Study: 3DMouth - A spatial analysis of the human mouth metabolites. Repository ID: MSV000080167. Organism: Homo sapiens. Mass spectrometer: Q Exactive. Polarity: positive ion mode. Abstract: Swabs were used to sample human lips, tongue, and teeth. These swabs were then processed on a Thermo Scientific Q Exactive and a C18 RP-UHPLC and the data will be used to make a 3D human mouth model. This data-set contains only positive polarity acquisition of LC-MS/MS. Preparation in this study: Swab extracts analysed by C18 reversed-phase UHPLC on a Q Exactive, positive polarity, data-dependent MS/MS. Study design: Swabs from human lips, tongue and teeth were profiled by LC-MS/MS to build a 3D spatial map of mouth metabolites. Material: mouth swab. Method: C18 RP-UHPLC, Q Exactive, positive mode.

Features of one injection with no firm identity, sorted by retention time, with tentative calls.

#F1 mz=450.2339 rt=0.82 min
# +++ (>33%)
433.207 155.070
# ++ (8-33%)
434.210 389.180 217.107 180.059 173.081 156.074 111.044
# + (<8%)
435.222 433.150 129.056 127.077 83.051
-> [M+NH4]+ of C20H32O10, probably 1,4,7,14,17,20-hexaoxacyclohexacosane-8,13,21,26-tetrone, O=C1CCCCC(=O)OCCOCCOC(=O)CCCCC(=O)OCCOCCO1. Class: Carboxylic acids and derivatives. Confidence 0.73.
Possible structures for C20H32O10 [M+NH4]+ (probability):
1,4,7,14,17,20-hexaoxacyclohexacosane-8,13,21,26-tetrone, O=C1CCCCC(=O)OCCOCCOC(=O)CCCCC(=O)OCCOCCO1: 73%
none of these: 27%
Assigned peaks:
83.051 C5H7O+
111.044 C6H7O2+
389.180 C18H29O9+ loss of C2H7NO
433.207 C20H33O10+ loss of NH3

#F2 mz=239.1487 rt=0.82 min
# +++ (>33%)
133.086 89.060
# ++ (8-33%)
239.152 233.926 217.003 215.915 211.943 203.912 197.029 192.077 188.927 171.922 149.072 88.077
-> Tentatively pentaethylene glycol, OCCOCCOCCOCCOCCO or a related isomer (C10H22O6, [M+H]+).

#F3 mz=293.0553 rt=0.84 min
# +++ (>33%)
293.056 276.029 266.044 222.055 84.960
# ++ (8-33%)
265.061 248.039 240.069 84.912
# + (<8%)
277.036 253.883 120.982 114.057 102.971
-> Reads as iron adduct ion (FeC10H18N2O3Na+). Confidence 0.80.

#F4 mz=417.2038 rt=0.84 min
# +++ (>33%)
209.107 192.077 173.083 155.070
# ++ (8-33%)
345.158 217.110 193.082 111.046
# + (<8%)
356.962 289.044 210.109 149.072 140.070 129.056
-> Best ion formula, uncertain: C18H25N8O4+. Another ion of the same compound would help confirm this. Confidence 0.58.
Assigned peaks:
111.046 C6H7O2+
129.056 C6H9O3+
149.072 C8H9N2O+
192.077 C9H10N3O2+
209.107 C14H13N2+
289.044 C9H5N8O4+ loss of C9H20

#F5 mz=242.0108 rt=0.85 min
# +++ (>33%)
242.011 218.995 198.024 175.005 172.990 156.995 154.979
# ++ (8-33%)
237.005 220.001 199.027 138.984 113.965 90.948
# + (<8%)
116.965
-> Reads as iron adduct ion (FeC8H12NO4+). Confidence 0.91.

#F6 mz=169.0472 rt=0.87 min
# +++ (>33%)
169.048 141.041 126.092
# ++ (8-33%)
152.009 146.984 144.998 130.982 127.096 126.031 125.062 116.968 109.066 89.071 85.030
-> Best ion formula, uncertain: C6H10NaO4+. This scan alone may not settle the call.

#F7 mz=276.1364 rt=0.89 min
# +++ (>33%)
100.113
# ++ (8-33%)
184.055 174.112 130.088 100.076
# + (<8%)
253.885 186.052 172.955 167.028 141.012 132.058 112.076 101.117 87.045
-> By mass alone: 100.113 C6H14N+. Candidate ion formulas, none certain: C12H23NO4P+ (65% of fragment height); C14H18N3O3+ (60% of fragment height). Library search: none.

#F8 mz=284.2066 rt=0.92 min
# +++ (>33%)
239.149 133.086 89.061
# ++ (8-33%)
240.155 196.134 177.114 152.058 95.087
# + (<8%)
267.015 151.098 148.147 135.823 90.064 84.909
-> [M+NH4]+ of C12H26O6; best candidate, uncertain: 3,6,9,12,15-Pentaoxaheptadecan-1-ol, CCOCCOCCOCCOCCOCCO. Class: Organooxygen compounds. Confidence 0.53.
Possible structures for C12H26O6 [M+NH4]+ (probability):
3,6,9,12,15-Pentaoxaheptadecan-1-ol, CCOCCOCCOCCOCCOCCO: 53%
none of these: 47%
Assigned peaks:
89.061 C4H9O2+ loss of C8H21NO4
95.087 C7H11+ loss of C5H19NO6
151.098 C6H15O4+ loss of C6H15NO2
196.134 C11H18NO2+ loss of CH12O4
239.149 C10H23O6+ loss of C2H7N

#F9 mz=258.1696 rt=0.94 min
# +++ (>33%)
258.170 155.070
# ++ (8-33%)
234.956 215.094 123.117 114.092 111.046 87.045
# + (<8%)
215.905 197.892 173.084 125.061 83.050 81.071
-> Best ion formula, uncertain: C13H24NO4+. This scan alone may not settle the call. Confidence 0.67.
Possible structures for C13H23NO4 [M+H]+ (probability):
4-oxo-4-(2,2,6,6-tetramethylpiperidin-4-yl)oxybutanoic acid, CC1(C)CC(OC(=O)CCC(=O)O)CC(C)(C)N1: 11%
none of these: 89%
Assigned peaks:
81.071 C6H9+ loss of C7H15NO4
83.050 C5H7O+ loss of C8H17NO3
87.045 C4H7O2+ loss of C9H17NO2
111.046 C6H7O2+ loss of C7H17NO2
114.092 C6H12NO+ loss of C7H12O3
123.117 C9H15+ loss of C4H9NO4
125.061 C7H9O2+ loss of C6H15NO2
258.170 precursor

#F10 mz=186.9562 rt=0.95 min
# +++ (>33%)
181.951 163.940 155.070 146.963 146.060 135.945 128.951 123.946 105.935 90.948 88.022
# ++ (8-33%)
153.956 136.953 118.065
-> Likely inorganic or metal-containing ion. Confidence 0.80.

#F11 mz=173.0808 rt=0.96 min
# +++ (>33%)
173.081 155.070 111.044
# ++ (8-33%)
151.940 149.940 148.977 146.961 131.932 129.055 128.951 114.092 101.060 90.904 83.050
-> Best ion formula, uncertain: C8H13O4+. May be an in-source fragment. Confidence 0.81.
Assigned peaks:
83.050 C5H7O+ loss of C3H6O3
101.060 C5H9O2+ loss of C3H4O2
111.044 C6H7O2+ loss of C2H6O2
129.055 C6H9O3+ loss of C2H4O

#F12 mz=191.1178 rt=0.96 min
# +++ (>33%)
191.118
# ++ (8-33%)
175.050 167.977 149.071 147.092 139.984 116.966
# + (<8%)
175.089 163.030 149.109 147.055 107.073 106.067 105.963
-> Best ion formula, uncertain: C11H15N2O+. This scan alone may not settle the call.

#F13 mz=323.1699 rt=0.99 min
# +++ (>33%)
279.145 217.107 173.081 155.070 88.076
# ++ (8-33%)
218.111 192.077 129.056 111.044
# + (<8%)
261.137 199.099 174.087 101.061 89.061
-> Best ion formula, uncertain: C14H27O8+. Confidence 0.89.
Assigned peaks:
89.061 C4H9O2+
101.061 C5H9O2+
111.044 C6H7O2+
129.056 C6H9O3+ loss of C8H18O5
261.137 C12H21O6+ loss of C2H6O2
279.145 C12H23O7+ loss of C2H4O

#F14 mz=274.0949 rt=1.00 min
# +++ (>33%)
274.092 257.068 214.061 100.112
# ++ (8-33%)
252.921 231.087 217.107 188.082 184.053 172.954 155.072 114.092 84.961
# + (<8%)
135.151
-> Best ion formula, uncertain: C10H13N5NaO3+. Another ion of the same compound would help confirm this.

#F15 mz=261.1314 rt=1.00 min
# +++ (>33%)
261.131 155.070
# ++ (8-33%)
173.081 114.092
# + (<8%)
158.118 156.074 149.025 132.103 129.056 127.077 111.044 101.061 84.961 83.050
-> [M+Na]+ of C10H22O6, probably pentaethylene glycol, OCCOCCOCCOCCOCCO. Class: Organooxygen compounds. Another ion of the same compound would help confirm this. Confidence 0.76.
Assigned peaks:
83.050 C5H7O+ loss of C5H15NaO5
101.061 C5H9O2+ loss of C5H13NaO4
111.044 C6H7O2+ loss of C4H15NaO4
127.077 C7H11O2+ loss of C3H11NaO4
129.056 C6H9O3+ loss of C4H13NaO3
261.131 precursor

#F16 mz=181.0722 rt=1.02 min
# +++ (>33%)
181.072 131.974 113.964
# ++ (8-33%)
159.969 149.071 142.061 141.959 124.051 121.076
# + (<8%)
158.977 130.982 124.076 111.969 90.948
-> Composition C7H9N4O2+; not identified further. Much of the strong signal is not assigned to this ion.

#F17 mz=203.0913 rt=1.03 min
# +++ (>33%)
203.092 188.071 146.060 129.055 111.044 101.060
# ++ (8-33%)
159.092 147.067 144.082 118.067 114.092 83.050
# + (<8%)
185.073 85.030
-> Best ion formula, uncertain: C9H15O5+. Confidence 0.62.
Assigned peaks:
83.050 C5H7O+ loss of C4H8O4
85.030 C4H5O2+ loss of C5H10O3
101.060 C5H9O2+ loss of C4H6O3
111.044 C6H7O2+ loss of C3H8O3
129.055 C6H9O3+ loss of C3H6O2
147.067 C6H11O4+ loss of C3H4O
203.092 precursor

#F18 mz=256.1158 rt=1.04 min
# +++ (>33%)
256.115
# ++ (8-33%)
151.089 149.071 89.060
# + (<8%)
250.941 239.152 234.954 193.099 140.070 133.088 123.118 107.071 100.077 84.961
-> Composition C10H19NNaO5+; not identified further. This scan alone may not settle the call.

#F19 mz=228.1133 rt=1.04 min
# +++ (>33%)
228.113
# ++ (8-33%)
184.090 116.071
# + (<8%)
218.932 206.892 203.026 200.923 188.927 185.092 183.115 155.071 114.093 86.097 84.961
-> Best ion formula, uncertain: C13H14N3O+.

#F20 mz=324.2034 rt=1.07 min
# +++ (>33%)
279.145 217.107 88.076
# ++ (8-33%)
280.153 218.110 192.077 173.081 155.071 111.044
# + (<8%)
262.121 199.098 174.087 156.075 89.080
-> Losses from the precursor: C2H7N to 279.145. By mass alone: 88.076 C4H10NO+. Candidate ion formulas, none certain: C14H30NO7+ (65% of fragment height). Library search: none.

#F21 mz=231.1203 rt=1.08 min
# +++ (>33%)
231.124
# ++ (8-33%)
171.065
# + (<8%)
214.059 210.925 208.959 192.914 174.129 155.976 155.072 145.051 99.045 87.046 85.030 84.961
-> Best ion formula, uncertain: C9H20NaO5+. This scan alone may not settle the call.

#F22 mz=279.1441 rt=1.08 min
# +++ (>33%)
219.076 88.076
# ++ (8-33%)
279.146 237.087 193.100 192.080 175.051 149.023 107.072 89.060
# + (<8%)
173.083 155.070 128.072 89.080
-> Ion C13H19N4O3+, likely [M+H]+ of C13H18N4O3; structure open. Confidence 0.89.
Assigned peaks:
88.076 C4H10NO+ loss of C9H9N3O2
107.072 C4H11O3+ loss of C9H8N4
128.072 C6H10NO2+ loss of C7H9N3O
149.023 C8H5O3+ loss of C5H14N4
175.051 C9H7N2O2+ loss of C4H12N2O
193.100 C10H13N2O2+ loss of C3H6N2O
219.076 C11H11N2O3+ loss of C2H8N2
279.146 precursor

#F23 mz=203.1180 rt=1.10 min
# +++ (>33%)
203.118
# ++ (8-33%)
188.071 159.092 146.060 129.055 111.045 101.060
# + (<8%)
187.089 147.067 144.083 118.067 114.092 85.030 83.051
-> Composition C12H15N2O+; not identified further. This scan alone may not settle the call.

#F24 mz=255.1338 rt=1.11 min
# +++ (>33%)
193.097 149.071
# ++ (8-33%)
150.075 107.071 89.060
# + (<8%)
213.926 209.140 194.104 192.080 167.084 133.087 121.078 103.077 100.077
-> Tentatively Cc1ccc(NC(=O)OCCOCCO)cc1N or a related isomer (C12H18N2O4, [M+H]+). Class: Benzene and substituted derivatives. Confidence 0.51.
Possible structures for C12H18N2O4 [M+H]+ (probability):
Cc1ccc(NC(=O)OCCOCCO)cc1N: 39%
Cc1ccc(N)cc1NC(=O)OCCOCCO: 21%
Cc1c(N)cccc1NC(=O)OCCOCCO: 15%
none of these: 25%
Assigned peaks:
89.060 C4H9O2+ loss of C8H10N2O2
100.077 C5H10NO+ loss of C7H9NO3
107.071 C4H11O3+ loss of C8H8N2O
121.078 C7H9N2+ loss of C5H10O4
149.071 C8H9N2O+ loss of C4H10O3
167.084 C8H11N2O2+ loss of C4H8O2
193.097 C10H13N2O2+ loss of C2H6O2

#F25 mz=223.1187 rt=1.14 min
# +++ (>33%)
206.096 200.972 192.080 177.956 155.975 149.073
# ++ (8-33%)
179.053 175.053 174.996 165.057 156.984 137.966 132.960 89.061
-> Composition C9H19O6+; not identified further. This scan alone may not settle the call. Much of the strong signal is not assigned to this ion.

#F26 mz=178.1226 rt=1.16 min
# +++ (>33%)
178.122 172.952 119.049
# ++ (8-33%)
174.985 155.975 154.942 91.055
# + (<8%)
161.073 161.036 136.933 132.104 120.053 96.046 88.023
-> Best ion formula, uncertain: C11H16NO+.

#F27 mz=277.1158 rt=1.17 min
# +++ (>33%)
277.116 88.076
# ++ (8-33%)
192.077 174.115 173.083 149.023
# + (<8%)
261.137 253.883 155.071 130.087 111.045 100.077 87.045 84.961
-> By mass alone: 88.076 C4H10NO+, 87.045 C4H7O2+. Candidate ion formulas, none certain: C9H17N4O6+ (72% of fragment height). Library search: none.

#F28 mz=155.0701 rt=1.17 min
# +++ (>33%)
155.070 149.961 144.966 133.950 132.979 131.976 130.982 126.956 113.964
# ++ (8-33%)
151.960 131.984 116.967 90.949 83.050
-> Best ion formula, uncertain: C8H11O3+. This scan alone may not settle the call. Much of the strong signal is not assigned to this ion.

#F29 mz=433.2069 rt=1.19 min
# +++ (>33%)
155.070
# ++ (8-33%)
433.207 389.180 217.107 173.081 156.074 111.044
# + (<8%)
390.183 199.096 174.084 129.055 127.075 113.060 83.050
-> [M+H]+ of C20H32O10; best candidate, uncertain: 1,4,7,14,17,20-hexaoxacyclohexacosane-8,13,21,26-tetrone, O=C1CCCCC(=O)OCCOCCOC(=O)CCCCC(=O)OCCOCCO1. Class: Carboxylic acids and derivatives. Confidence 0.67.
Possible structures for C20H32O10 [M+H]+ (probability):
1,4,7,14,17,20-hexaoxacyclohexacosane-8,13,21,26-tetrone, O=C1CCCCC(=O)OCCOCCOC(=O)CCCCC(=O)OCCOCCO1: 67%
none of these: 33%
Assigned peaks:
83.050 C5H7O+
111.044 C6H7O2+
127.075 C7H11O2+
129.055 C6H9O3+
389.180 C18H29O9+ loss of C2H4O
433.207 precursor
